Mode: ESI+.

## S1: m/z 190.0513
163.060 105
162.057 536 C9H8NO2+ (loss of CO)
145.048 75
144.045 910 C9H6NO+ (loss of CH2O2)
117.053 77
116.051 999 C8H6N+ (loss of C2H2O3)
115.008 35
91.056 57
89.041 115
79.056 29
77.038 27
What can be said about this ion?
[M+H]+ of C10H7NO3; a weak lead is Kynurenic acid, O=C(O)c1cc(=O)c2ccccc2[nH]1 or something close to it. Likely class: Quinolines and derivatives. Elutes at 204 s.
Structure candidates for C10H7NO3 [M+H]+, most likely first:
  Kynurenic acid, O=C(O)c1cc(=O)c2ccccc2[nH]1: 0.38
  8-hydroxy-2-quinolinecarboxylic acid, O=C(O)c1ccc2cccc(O)c2n1: 0.05
  other: 0.57

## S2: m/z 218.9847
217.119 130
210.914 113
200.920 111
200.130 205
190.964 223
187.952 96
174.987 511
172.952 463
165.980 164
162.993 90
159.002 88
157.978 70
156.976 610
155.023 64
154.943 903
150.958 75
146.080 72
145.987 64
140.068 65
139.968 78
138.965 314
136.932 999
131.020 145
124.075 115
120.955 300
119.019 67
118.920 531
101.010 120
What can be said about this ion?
Reads as inorganic or metal-containing ion. Elutes at 13 s.

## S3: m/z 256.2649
256.265 999 precursor
157.102 41
123.083 37
116.108 100 C6H14NO+ (loss of C10H20)
88.078 65
69.071 45 C5H9+ (loss of C11H25NO)
Annotation?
C16H34NO+; most likely C16H33NO as [M+H]+. No structure assigned. Elutes at 462 s.
Structure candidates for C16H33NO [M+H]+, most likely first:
  Palmitamide, CCCCCCCCCCCCCCCC(N)=O: 0.30
  N-decylhexanamide, CCCCCCCCCCNC(=O)CCCCC: 0.05
  N-decyl-4-methylpentanamide, CCCCCCCCCCNC(=O)CCC(C)C: 0.03
  other: 0.62

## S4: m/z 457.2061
441.326 86
251.130 72 C14H19O4+
237.110 91
229.161 74 C16H21O+
205.162 113
203.179 205 C15H23+
199.148 102 C15H19+
191.181 82 C14H23+
189.163 118
187.150 74 C14H19+
179.067 70
178.168 86
177.165 999 C13H21+
175.150 153 C13H19+
163.148 72 C12H19+
161.134 220 C12H17+
159.118 94 C12H15+
147.119 213
145.103 161
137.058 127
133.102 92 C10H13+
123.044 251
121.102 90 C9H13+
121.065 76 C8H9O+
109.102 129 C8H13+
99.044 73 C5H7O2+
95.088 76
93.068 75
Identity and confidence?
Tentative composition C22H33O10+. The call may need more than this one scan. Elutes at 337 s.
Structure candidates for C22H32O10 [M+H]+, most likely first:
  CC1=CC(=O)CC(C)(C)C1C=CC(C)OC1OC(COC(=O)CC(=O)O)C(O)C(O)C1O (in silico): 0.10
  other: 0.90

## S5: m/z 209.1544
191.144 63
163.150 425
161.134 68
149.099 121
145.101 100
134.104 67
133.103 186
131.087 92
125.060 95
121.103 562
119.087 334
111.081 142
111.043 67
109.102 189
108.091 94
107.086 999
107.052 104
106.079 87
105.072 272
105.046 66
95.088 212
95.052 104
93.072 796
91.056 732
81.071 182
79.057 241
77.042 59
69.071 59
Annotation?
Composition C13H21O2+; not identified further. Another ion of the same compound would help confirm this. Elutes at 198 s.

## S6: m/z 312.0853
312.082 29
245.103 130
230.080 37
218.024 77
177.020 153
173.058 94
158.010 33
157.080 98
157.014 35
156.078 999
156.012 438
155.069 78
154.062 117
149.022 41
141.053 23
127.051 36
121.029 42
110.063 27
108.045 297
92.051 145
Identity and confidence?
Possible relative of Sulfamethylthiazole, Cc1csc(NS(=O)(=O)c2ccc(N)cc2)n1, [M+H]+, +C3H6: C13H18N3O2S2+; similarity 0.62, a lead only. Elutes at 241 s.

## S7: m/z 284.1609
284.161 999 precursor
267.137 104 C13H19N2O4+ (loss of NH3)
266.145 106
240.173 68 C12H22N3O2+ (loss of CO2)
239.138 77 C12H19N2O3+ (loss of CH3NO)
238.154 79
223.147 70
222.132 91
221.130 140 C12H17N2O2+ (loss of CH5NO2)
220.146 96 C12H18N3O+ (loss of CH2O2 + H2O)
209.130 163 C11H17N2O2+ (loss of C2H5NO2)
182.086 65
181.098 380 C9H13N2O2+ (loss of C4H9NO2)
178.136 80
170.083 82 C8H12NO3+ (loss of C5H10N2O)
169.098 429 C8H13N2O2+ (loss of C5H9NO2)
169.063 73
168.113 62 C8H14N3O+ (loss of C5H8O3)
153.068 69
152.057 687
150.096 66
142.134 89 C7H16N3+ (loss of C6H6O4)
141.067 185 C6H9N2O2+ (loss of C7H13NO2)
140.071 68 C7H10NO2+ (loss of C6H12N2O2)
111.091 66 C6H11N2+ (loss of C7H11NO4)
110.060 92 C6H8NO+ (loss of C7H14N2O3)
109.077 137 C6H9N2+ (loss of C7H13NO4)
97.078 63
Identity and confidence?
Tentative composition C13H22N3O4+. Elutes at 21 s.

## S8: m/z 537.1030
502.089 29
501.085 115 C27H17O10+ (loss of 2 H2O)
483.069 98 C27H15O9+ (loss of 3 H2O)
473.096 36
460.077 50
459.069 126 C25H15O9+ (loss of C2H6O3)
458.097 22
457.093 98 C26H17O8+ (loss of CH4O4)
456.098 29
455.074 40
442.067 24
433.085 54
432.082 328
431.077 999 C24H15O8+ (loss of C3H6O4)
417.090 38
416.083 76
415.080 282 C24H15O7+ (loss of C3H6O5)
413.064 58 C24H13O7+ (loss of C3H8O5)
411.088 23
399.087 37
397.070 74 C24H13O6+ (loss of C3H8O6)
387.090 22
385.082 22
369.081 49
315.088 27
297.076 37
226.097 24
123.044 28
Best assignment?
C27H21O12+; most likely C27H20O12 as [M+H]+. No structure assigned. Elutes at 168 s.

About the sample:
Organism: Ceratotherium simum simum
Mass spectrometer: maXis
Study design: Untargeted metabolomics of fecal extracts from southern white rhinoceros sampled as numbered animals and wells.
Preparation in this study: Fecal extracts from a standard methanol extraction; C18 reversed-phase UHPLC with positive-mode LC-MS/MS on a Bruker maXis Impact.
Run details: material: feces; method: C18 RP-UHPLC, positive mode, Bruker maXis Impact; extract: methanol
Study: SD Zoo - TheWilds - Maxis
